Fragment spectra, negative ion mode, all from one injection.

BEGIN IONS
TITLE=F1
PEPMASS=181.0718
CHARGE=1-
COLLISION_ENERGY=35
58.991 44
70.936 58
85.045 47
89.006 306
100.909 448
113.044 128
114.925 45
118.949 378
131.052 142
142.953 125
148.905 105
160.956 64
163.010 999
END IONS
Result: Best ion formula, uncertain: C6H13O6-. Some main peaks are unassigned, so the spectrum may be mixed. tR 24.6 min.

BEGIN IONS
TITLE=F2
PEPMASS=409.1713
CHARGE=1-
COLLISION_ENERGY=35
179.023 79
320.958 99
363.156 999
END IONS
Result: Best ion formula, uncertain: C17H29O11-. A better scan would help confirm this. Some main peaks are unassigned, so the spectrum may be mixed. tR 24.8 min.

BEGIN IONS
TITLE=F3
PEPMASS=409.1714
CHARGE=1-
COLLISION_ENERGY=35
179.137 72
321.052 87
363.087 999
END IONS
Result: Composition C17H29O11-; not identified further. A better scan would help confirm this. Some main peaks are unassigned, so the spectrum may be mixed. tR 24.8 min.

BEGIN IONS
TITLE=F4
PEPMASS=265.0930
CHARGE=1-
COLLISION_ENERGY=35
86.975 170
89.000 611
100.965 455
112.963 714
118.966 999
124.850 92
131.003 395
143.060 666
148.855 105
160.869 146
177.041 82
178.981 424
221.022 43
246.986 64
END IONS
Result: Best ion formula, uncertain: C10H17O8-. This ion alone may not settle the call. Some main peaks are unassigned, so the spectrum may be mixed. tR 24.8 min.

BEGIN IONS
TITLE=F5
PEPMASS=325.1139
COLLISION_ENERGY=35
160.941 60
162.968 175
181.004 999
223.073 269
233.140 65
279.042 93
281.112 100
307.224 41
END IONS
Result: Best ion formula, uncertain: C12H21O10-. A better scan would help confirm this. Some main peaks are unassigned, so the spectrum may be mixed. tR 24.9 min.

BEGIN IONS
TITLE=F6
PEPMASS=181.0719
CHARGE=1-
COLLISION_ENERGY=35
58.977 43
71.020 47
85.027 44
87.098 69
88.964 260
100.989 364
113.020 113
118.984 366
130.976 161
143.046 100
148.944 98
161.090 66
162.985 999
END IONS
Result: Best ion formula, uncertain: C6H13O6-. Some main peaks are unassigned, so the spectrum may be mixed. tR 24.9 min.

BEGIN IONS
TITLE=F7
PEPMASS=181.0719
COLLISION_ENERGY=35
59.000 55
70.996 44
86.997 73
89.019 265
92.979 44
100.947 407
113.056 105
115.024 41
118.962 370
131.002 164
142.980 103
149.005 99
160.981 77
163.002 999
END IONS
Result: Best ion formula, uncertain: C6H13O6-. A better scan would help confirm this. Some main peaks are unassigned, so the spectrum may be mixed. tR 25.0 min.

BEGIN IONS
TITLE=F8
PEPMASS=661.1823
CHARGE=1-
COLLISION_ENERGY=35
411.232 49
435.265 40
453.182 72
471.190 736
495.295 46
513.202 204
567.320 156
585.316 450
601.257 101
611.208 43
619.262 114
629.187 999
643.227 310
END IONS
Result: Best ion formula, uncertain: C22H36F3O19-. This ion alone may not settle the call. tR 25.2 min.

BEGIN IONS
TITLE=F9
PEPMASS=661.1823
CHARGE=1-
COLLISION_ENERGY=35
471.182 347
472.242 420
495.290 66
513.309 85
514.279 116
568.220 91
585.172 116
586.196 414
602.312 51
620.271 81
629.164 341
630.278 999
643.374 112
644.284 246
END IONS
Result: Best ion formula, uncertain: C22H36F3O19-. This ion alone may not settle the call. Some main peaks are unassigned, so the spectrum may be mixed. tR 25.2 min.

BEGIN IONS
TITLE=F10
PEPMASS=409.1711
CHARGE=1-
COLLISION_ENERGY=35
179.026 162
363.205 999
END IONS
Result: Composition C17H29O11-; not identified further. A better scan would help confirm this. Some main peaks are unassigned, so the spectrum may be mixed. tR 25.2 min.

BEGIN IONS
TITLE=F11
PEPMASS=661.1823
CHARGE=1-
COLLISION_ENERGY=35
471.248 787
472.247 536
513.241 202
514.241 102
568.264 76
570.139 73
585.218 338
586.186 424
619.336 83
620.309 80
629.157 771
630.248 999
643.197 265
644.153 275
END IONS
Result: Best ion formula, uncertain: C22H36F3O19-. This ion alone may not settle the call. Some main peaks are unassigned, so the spectrum may be mixed. tR 25.3 min.

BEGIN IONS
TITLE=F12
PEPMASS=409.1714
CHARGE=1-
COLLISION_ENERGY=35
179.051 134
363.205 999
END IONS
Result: Composition C17H29O11-; not identified further. A better scan would help confirm this. Some main peaks are unassigned, so the spectrum may be mixed. tR 25.3 min.

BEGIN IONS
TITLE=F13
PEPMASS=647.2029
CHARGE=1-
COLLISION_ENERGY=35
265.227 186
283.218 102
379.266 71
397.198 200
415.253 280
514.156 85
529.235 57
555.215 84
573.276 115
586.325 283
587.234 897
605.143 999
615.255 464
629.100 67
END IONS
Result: Best ion formula, uncertain: C24H39O20-. A better scan would help confirm this. Some main peaks are unassigned, so the spectrum may be mixed. tR 25.9 min.

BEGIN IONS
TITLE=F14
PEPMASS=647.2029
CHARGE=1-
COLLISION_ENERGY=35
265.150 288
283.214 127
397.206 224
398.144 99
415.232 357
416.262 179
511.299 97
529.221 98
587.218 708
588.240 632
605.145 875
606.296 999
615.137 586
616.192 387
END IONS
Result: Best ion formula, uncertain: C24H39O20-. A better scan would help confirm this. Some main peaks are unassigned, so the spectrum may be mixed. tR 26.0 min.

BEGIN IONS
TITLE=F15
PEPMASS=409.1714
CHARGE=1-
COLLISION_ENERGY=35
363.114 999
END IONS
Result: Composition C17H29O11-; not identified further. A better scan would help confirm this. Some main peaks are unassigned, so the spectrum may be mixed. tR 26.1 min.

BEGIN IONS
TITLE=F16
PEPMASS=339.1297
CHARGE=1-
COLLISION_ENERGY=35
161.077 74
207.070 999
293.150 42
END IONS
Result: Best ion formula, uncertain: C13H23O10-. This ion alone may not settle the call. Some main peaks are unassigned, so the spectrum may be mixed. tR 26.1 min.

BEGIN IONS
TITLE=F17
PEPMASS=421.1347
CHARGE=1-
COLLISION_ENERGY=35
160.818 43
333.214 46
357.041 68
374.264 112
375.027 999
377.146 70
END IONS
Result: Composition C17H25O12-; not identified further. A better scan would help confirm this. Some main peaks are unassigned, so the spectrum may be mixed. tR 26.1 min.

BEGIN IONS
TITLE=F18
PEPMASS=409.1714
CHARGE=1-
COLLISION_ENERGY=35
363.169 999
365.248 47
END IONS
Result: Composition C17H29O11-; not identified further. A better scan would help confirm this. tR 26.2 min.

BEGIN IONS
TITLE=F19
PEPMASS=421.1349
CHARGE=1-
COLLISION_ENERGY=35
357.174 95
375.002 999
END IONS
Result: Composition C17H25O12-; not identified further. A better scan would help confirm this. Some main peaks are unassigned, so the spectrum may be mixed. tR 26.3 min.

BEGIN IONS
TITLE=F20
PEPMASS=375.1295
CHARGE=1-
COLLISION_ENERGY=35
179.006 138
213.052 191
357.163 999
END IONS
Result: Best ion formula, uncertain: C16H23O10-. This ion alone may not settle the call. Some main peaks are unassigned, so the spectrum may be mixed. tR 26.5 min.

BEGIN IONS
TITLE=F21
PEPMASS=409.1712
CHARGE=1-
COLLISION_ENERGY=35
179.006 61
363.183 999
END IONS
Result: Best ion formula, uncertain: C17H29O11-. A better scan would help confirm this. Some main peaks are unassigned, so the spectrum may be mixed. tR 26.6 min.

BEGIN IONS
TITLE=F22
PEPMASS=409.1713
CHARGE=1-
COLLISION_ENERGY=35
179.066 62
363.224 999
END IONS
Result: Best ion formula, uncertain: C17H29O11-. A better scan would help confirm this. Some main peaks are unassigned, so the spectrum may be mixed. tR 26.7 min.

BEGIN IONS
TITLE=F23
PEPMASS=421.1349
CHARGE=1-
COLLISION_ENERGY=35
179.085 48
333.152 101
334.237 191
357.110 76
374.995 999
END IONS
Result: Best ion formula, uncertain: C17H25O12-. This ion alone may not settle the call. Some main peaks are unassigned, so the spectrum may be mixed. tR 26.7 min.

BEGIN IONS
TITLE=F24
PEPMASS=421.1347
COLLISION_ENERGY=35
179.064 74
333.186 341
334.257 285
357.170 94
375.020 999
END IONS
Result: Best ion formula, uncertain: C17H25O12-. This ion alone may not settle the call. Some main peaks are unassigned, so the spectrum may be mixed. tR 26.7 min.

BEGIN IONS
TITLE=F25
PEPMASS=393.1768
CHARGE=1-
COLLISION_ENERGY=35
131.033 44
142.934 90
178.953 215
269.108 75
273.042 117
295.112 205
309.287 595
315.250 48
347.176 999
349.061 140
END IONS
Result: Best ion formula, uncertain: C17H29O10-. Some main peaks are unassigned, so the spectrum may be mixed. tR 26.8 min.

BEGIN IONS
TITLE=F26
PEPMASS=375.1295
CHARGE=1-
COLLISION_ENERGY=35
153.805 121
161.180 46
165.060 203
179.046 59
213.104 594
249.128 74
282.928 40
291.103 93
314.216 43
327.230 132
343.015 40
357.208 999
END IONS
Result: Best ion formula, uncertain: C16H23O10-. A better scan would help confirm this. Some main peaks are unassigned, so the spectrum may be mixed. tR 26.8 min.

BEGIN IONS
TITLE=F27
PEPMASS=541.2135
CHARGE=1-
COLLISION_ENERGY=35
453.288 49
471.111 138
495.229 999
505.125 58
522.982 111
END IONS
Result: Best ion formula, uncertain: C22H37O15-. A better scan would help confirm this. Some main peaks are unassigned, so the spectrum may be mixed. tR 27.0 min.

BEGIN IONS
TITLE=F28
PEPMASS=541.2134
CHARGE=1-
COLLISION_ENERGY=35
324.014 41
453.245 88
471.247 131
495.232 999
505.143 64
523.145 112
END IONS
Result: Best ion formula, uncertain: C22H37O15-. A better scan would help confirm this. Some main peaks are unassigned, so the spectrum may be mixed. tR 27.0 min.

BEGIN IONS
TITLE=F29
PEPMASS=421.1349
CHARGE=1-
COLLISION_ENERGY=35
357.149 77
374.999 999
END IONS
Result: Best ion formula, uncertain: C17H25O12-. Some main peaks are unassigned, so the spectrum may be mixed. tR 27.2 min.

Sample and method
Listed for the study as a whole: Petroselinum crispum, blank sample
Acquired on: LTQ-FT (Thermo Fisher Scientific)
Sample: cultivar: Paramount; treatment: greenhouse grown, 34S labeled; tissue: shoot; organism: Petroselinum crispum
Title: LC-MS analysis of parsley
Accession: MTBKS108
